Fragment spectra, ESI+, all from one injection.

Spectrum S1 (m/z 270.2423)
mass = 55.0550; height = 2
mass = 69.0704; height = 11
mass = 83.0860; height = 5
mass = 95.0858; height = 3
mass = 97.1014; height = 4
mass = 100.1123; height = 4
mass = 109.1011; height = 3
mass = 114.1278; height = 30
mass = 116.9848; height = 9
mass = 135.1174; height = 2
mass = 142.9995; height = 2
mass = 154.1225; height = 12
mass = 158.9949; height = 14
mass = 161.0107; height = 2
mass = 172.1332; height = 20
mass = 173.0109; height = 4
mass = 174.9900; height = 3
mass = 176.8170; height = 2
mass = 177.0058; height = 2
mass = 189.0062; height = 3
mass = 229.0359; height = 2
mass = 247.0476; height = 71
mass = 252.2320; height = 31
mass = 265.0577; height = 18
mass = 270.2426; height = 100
The ion is C16H32NO2+. Eluted at 24.3 min.

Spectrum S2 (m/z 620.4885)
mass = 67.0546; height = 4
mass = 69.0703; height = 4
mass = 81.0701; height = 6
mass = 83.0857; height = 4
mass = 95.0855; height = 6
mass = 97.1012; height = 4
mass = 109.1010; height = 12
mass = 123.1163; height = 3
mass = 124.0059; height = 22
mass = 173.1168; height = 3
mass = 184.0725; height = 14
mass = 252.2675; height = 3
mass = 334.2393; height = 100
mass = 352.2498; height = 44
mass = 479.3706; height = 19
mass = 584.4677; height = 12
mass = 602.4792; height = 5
Tentatively Sulfobacin A, CC(C)CCCCCCCCCCCC(O)CC(=O)NC(CS(=O)(=O)O)C(O)CCCCCCCCCCCC(C)C or a related isomer (C34H69NO6S, [M+H]+). Class: Fatty Acyls. Eluted at 24.4 min.
Candidates for C34H69NO6S [M+H]+, with the chance of each: Sulfobacin A, CC(C)CCCCCCCCCCCC(O)CC(=O)NC(CS(=O)(=O)O)C(O)CCCCCCCCCCCC(C)C 0.55 | CCCCCCCCCCCCCCCC(O)C(=O)NC(CS(=O)(=O)O)C(O)CCCCCCCCCCCCCC 0.09 | something else 0.36
Annotated peaks: 81.0701 = C6H9+ | 83.0857 = C6H11+ | 95.0855 = C7H11+ | 97.1012 = C7H13+ | 109.1010 = C8H13+ | 124.0059 = C2H6NO3S+ | 184.0725 = C9H12O4+• | 334.2393 = C17H36NO3S+ | 352.2498 = C17H38NO4S+ | 584.4677 = C34H66NO4S+ loss of 2 H2O | 602.4792 = C34H68NO5S+ loss of H2O

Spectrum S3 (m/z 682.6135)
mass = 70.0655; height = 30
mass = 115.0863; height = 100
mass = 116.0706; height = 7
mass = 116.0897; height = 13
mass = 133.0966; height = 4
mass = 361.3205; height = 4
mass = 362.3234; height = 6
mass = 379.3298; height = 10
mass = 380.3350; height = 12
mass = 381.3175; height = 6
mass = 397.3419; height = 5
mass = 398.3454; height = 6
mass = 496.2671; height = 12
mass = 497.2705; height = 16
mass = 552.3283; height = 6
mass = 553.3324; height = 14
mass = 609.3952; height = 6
Likely formula C41H80N2O5 ([M+H]+, ion C41H81N2O5+). The selected precursor is its M+1 isotope peak. Eluted at 24.6 min.

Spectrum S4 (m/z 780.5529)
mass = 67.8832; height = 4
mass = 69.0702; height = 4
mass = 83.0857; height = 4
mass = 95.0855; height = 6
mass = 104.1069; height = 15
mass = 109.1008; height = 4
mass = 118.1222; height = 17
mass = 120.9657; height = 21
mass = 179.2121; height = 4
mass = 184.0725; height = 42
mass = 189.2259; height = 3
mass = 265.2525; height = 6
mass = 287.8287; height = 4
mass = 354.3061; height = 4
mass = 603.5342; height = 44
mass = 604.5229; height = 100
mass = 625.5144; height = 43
Neutral losses: C6H8O6 to 604.5229. Fragments with one fitting formula: 118.1222 C6H16NO+, 104.1069 C5H14NO+, 95.0855 C7H11+. Eluted at 24.9 min.

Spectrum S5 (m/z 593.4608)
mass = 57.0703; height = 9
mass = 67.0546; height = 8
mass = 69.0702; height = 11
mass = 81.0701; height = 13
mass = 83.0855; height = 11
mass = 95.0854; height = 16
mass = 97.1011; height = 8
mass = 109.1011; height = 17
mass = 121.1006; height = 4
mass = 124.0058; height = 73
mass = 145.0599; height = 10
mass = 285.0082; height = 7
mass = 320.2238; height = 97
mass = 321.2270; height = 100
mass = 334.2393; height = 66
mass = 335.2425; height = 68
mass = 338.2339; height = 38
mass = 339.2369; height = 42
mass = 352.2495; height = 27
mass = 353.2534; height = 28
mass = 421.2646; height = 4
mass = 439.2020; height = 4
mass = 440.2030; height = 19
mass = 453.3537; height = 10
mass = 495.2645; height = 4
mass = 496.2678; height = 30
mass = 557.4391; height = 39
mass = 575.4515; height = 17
Likely formula C32H65NO6S ([M+H]+, ion C32H66NO6S+). The selected precursor is its M+1 isotope peak. Eluted at 25.2 min.

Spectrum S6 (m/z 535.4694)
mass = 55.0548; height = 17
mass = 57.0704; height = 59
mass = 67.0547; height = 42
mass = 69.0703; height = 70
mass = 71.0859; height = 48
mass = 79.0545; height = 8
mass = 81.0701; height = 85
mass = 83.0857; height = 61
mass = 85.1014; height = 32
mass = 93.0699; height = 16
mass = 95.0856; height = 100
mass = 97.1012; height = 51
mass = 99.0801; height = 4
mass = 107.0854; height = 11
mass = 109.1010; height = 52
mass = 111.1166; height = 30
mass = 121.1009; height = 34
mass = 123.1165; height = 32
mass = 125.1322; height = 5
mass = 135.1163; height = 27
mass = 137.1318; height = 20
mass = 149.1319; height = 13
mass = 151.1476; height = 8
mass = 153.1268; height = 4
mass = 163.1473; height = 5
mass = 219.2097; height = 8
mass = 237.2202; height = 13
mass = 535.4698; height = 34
Likely formula C34H64O5 ([M+H-H2O]+, ion C34H63O4+). Class: Glycerolipids. Eluted at 24.8 min.
Annotated peaks: 55.0548 = C4H7+ | 57.0704 = C4H9+ | 67.0547 = C5H7+ | 69.0703 = C5H9+ | 71.0859 = C5H11+ | 79.0545 = C6H7+ | 81.0701 = C6H9+ | 83.0857 = C6H11+ | 85.1014 = C6H13+ | 93.0699 = C7H9+ | 95.0856 = C7H11+ | 97.1012 = C7H13+ | 107.0854 = C8H11+ | 109.1010 = C8H13+ | 111.1166 = C8H15+ | 121.1009 = C9H13+ | 123.1165 = C9H15+ | 125.1322 = C9H17+ | 135.1163 = C10H15+ | 137.1318 = C10H17+ | 149.1319 = C11H17+ | 151.1476 = C11H19+ | 153.1268 = C10H17O+ | 163.1473 = C12H19+ | 219.2097 = C16H27+ | 237.2202 = C16H29O+ | 535.4698 = precursor

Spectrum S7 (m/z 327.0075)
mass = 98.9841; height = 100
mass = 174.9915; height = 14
Ion formula probably C9H19Cl3O4P+. Eluted at 24.4 min.

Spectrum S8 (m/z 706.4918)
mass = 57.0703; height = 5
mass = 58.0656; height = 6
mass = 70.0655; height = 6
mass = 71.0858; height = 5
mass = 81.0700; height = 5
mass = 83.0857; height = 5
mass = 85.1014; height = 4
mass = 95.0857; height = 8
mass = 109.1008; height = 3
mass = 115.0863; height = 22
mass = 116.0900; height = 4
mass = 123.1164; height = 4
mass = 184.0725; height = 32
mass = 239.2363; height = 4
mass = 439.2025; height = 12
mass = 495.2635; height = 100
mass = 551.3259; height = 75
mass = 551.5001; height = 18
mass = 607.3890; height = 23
Fragments with one fitting formula: 115.0863 C5H11N2O+, 95.0857 C7H11+, 83.0857 C6H11+, 70.0655 C4H8N+, 58.0656 C3H8N+. Eluted at 25.2 min.

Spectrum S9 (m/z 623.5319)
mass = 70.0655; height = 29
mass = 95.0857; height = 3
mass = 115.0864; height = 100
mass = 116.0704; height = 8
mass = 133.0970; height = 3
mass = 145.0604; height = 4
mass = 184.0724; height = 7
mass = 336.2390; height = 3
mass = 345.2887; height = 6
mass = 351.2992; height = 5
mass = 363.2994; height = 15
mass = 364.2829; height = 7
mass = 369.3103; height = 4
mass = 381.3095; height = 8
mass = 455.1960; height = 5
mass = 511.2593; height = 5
Likely formula C37H70N2O5 ([M+H]+, ion C37H71N2O5+). Class: Carboxylic acids and derivatives. Eluted at 24.9 min.
Candidates for C37H70N2O5 [M+H]+, with the chance of each: CCCCCCCC=CC(CCCCCCC(=O)NC(CCCN)C(=O)O)OC(=O)CCCCCCCCCCCCCC 0.16 | CCCCCCC=CCCCCCCCC(=O)OC(CCCCCCCC)CCCCCCC(=O)NC(CCCN)C(=O)O 0.06 | CCCCCCCCC=CCCCC(CCCCCCCC(=O)NC(CCCN)C(=O)O)OC(=O)CCCCCCCCC 0.05 | something else 0.73
Annotated peaks: 70.0655 = C4H8N+ | 115.0864 = C5H11N2O+ | 116.0704 = C5H10NO2+ | 145.0604 = C5H9N2O3+ | 351.2992 = C21H39N2O2+ | 363.2994 = C22H39N2O2+ | 364.2829 = C22H38NO3+ | 369.3103 = C21H41N2O3+ | 381.3095 = C22H41N2O3+

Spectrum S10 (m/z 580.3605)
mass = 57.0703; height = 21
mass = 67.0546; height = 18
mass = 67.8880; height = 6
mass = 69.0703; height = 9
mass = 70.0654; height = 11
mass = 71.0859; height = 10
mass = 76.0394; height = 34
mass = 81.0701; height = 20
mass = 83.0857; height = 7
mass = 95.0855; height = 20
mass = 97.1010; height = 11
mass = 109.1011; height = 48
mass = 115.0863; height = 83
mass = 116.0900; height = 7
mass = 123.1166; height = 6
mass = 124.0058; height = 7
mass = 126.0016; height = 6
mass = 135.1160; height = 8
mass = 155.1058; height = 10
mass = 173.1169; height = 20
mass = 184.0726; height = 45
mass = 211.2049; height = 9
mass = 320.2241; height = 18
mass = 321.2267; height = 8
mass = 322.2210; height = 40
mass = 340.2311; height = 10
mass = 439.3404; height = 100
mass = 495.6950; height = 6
Ion formula probably C28H55NO9P+. Class: Glycerophospholipids. Eluted at 24.7 min.
Annotated peaks: 57.0703 = C4H9+ | 67.0546 = C5H7+ | 69.0703 = C5H9+ | 70.0654 = C4H8N+ | 71.0859 = C5H11+ | 76.0394 = C2H6NO2+ | 81.0701 = C6H9+ | 83.0857 = C6H11+ | 95.0855 = C7H11+ | 97.1010 = C7H13+ | 109.1011 = C8H13+ | 123.1166 = C9H15+ | 135.1160 = C10H15+ | 155.1058 = C9H15O2+ | 173.1169 = C9H17O3+ | 184.0726 = C5H15NO4P+ | 211.2049 = C14H27O+ | 322.2210 = C15H32NO6+ | 439.3404 = C26H47O5+

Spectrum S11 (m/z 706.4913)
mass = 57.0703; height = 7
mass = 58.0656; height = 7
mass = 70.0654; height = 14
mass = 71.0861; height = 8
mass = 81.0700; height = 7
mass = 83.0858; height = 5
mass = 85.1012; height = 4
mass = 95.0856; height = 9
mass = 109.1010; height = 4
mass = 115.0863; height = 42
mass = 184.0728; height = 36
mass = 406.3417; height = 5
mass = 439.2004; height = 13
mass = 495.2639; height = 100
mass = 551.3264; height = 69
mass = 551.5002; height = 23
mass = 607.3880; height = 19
Fragments with one fitting formula: 115.0863 C5H11N2O+, 95.0856 C7H11+, 81.0700 C6H9+, 71.0861 C5H11+, 70.0654 C4H8N+, 58.0656 C3H8N+, 57.0703 C4H9+. Eluted at 24.5 min.

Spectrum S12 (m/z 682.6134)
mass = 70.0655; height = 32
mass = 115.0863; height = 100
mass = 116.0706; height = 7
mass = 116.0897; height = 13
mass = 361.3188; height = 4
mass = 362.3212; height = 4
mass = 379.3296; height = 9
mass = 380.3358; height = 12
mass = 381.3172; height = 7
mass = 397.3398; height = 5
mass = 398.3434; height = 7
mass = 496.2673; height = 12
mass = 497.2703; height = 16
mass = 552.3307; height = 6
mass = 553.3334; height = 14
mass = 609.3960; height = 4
Tentatively 5-amino-2-(9-tridecanoyloxytricosanoylamino)pentanoic acid, CCCCCCCCCCCCCCC(CCCCCCCC(=O)NC(CCCN)C(=O)O)OC(=O)CCCCCCCCCCCC or a related isomer (C41H80N2O5, [M+H]+). Class: Carboxylic acids and derivatives. The selected precursor is its M+1 isotope peak. Eluted at 25.1 min.

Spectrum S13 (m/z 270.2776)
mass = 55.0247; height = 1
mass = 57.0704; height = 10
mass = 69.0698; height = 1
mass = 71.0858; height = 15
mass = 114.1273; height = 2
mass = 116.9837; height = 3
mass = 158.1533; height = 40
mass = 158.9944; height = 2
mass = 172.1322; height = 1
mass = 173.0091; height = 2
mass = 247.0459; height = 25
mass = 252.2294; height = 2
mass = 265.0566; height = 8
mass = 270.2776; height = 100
Ion formula probably C17H36NO+. May be an in-source fragment. Eluted at 24.6 min.
Annotated peaks: 57.0704 = C4H9+ | 71.0858 = C5H11+ | 114.1273 = C7H16N+ | 158.1533 = C9H20NO+ | 270.2776 = precursor

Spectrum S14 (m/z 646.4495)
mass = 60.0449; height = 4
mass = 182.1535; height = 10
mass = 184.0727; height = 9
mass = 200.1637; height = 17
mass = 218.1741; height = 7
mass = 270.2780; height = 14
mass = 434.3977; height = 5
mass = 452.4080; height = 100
Ranked ion formulas (unconfirmed): C34H64NO10+ 0.76. If C34H64NO10+: peaks explained: 452.4080 C28H54NO3+, 434.3977 C28H52NO2+, 270.2780 C17H36NO+, 218.1741 C11H24NO3+, 200.1637 C11H22NO2+, 182.1535 C11H20NO+. Eluted at 24.9 min.

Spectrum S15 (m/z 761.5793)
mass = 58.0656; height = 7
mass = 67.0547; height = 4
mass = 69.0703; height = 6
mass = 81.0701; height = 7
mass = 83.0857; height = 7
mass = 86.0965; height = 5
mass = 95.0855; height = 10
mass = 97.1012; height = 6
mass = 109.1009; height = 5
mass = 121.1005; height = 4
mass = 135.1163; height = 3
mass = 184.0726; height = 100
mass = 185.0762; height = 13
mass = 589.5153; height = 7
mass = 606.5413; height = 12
Ion formula probably C41H82N2O8P+. Eluted at 24.5 min.
Annotated peaks: 58.0656 = C3H8N+ | 69.0703 = C5H9+ | 81.0701 = C6H9+ | 83.0857 = C6H11+ | 86.0965 = C5H12N+ | 95.0855 = C7H11+ | 97.1012 = C7H13+ | 109.1009 = C8H13+ | 184.0726 = C5H15NO4P+

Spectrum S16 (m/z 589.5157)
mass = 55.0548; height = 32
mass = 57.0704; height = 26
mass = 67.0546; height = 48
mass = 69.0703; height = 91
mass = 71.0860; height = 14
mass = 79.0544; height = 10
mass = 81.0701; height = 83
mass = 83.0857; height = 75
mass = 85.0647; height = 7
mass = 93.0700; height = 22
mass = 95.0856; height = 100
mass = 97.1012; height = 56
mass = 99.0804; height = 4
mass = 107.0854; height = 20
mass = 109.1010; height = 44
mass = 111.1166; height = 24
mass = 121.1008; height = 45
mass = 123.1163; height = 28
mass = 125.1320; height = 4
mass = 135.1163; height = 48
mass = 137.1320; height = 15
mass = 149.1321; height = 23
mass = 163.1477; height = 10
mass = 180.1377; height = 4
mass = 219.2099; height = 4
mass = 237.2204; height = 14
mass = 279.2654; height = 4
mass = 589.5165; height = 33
Likely formula C38H70O5 ([M+H-H2O]+, ion C38H69O4+). Class: Glycerolipids. Eluted at 24.9 min.
Annotated peaks: 55.0548 = C4H7+ | 57.0704 = C4H9+ | 67.0546 = C5H7+ | 69.0703 = C5H9+ | 71.0860 = C5H11+ | 79.0544 = C6H7+ | 81.0701 = C6H9+ | 83.0857 = C6H11+ | 85.0647 = C5H9O+ | 93.0700 = C7H9+ | 95.0856 = C7H11+ | 97.1012 = C7H13+ | 99.0804 = C6H11O+ | 107.0854 = C8H11+ | 109.1010 = C8H13+ | 111.1166 = C8H15+ | 121.1008 = C9H13+ | 123.1163 = C9H15+ | 125.1320 = C9H17+ | 135.1163 = C10H15+ | 137.1320 = C10H17+ | 149.1321 = C11H17+ | 163.1477 = C12H19+ | 219.2099 = C16H27+ | 237.2204 = C16H29O+ | 589.5165 = precursor

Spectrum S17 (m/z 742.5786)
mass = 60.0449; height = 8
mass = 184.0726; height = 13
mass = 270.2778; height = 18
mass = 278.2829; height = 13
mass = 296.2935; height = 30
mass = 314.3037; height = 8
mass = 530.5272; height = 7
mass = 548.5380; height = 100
Ion formula probably C42H80NO9+. Eluted at 25.1 min.
Candidates, with the chance of each: GlcAbeta-Cer(d18:1/18:0), CCCCCCCCCCCCCC=CC(O)C(COC1OC(C(=O)O)C(O)C(O)C1O)NC(=O)CCCCCCCCCCCCCCCCC as [M+H]+ 0.05 | CCCCCCCCCCCCCCCCC(=O)NC(COC1OC(C(=O)O)C(O)C(O)C1O)C(O)C(O)CCCCCCCCCCCCCCC as [M+H-H2O]+ (in silico) 0.05 | something else 0.90
Annotated peaks: 60.0449 = C2H6NO+ | 184.0726 = C9H12O4+• | 270.2778 = C17H36NO+ | 278.2829 = C19H36N+ | 296.2935 = C19H38NO+ | 314.3037 = C19H40NO2+ | 530.5272 = C36H68NO+ | 548.5380 = C36H70NO2+

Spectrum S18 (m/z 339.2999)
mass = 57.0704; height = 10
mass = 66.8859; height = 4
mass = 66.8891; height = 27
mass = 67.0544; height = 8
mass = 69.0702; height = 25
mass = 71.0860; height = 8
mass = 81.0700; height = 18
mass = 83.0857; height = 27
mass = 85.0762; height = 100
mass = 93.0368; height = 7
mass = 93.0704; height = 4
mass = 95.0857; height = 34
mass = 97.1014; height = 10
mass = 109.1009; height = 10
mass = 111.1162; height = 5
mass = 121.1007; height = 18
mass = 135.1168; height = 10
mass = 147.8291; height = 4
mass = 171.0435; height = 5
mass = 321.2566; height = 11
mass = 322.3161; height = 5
Ranked ion formulas (unconfirmed): C20H39N2O2+ 0.29. Fragments with one fitting formula: 135.1168 C10H15+, 121.1007 C9H13+, 111.1162 C8H15+, 109.1009 C8H13+, 97.1014 C7H13+, 95.0857 C7H11+, 85.0762 C4H9N2+, 83.0857 C6H11+, 81.0700 C6H9+, 71.0860 C5H11+, 69.0702 C5H9+, 67.0544 C5H7+, 57.0704 C4H9+. Eluted at 24.3 min.

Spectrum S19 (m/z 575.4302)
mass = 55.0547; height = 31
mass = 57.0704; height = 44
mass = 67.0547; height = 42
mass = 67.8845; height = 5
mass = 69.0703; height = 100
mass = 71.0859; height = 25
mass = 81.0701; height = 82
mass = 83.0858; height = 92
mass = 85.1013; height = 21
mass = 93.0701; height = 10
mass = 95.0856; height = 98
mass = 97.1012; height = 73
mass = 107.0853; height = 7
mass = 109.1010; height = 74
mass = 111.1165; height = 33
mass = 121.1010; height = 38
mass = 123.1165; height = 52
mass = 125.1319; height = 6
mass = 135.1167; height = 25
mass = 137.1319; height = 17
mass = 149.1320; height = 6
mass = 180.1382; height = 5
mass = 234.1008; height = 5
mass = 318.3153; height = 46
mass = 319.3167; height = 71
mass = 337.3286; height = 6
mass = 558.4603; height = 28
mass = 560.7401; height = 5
Ion formula probably C32H63O6S+. This ion alone may not settle the call. Eluted at 24.3 min.
Annotated peaks: 55.0547 = C4H7+ | 57.0704 = C4H9+ | 67.0547 = C5H7+ | 69.0703 = C5H9+ | 71.0859 = C5H11+ | 81.0701 = C6H9+ | 83.0858 = C6H11+ | 85.1013 = C6H13+ | 93.0701 = C7H9+ | 95.0856 = C7H11+ | 97.1012 = C7H13+ | 107.0853 = C8H11+ | 109.1010 = C8H13+ | 111.1165 = C8H15+ | 121.1010 = C9H13+ | 123.1165 = C9H15+ | 125.1319 = C9H17+ | 135.1167 = C10H15+ | 137.1319 = C10H17+ | 149.1320 = C11H17+

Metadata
Organism: Lutibacter flavus
Mass spectrometer: Q Exactive Plus
Preparation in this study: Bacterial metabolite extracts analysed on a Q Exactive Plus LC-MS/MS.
Material: bacterial metabolite extract
Setting: Wadden Sea isolate
Study: microbeMASST submission MPI Bremen
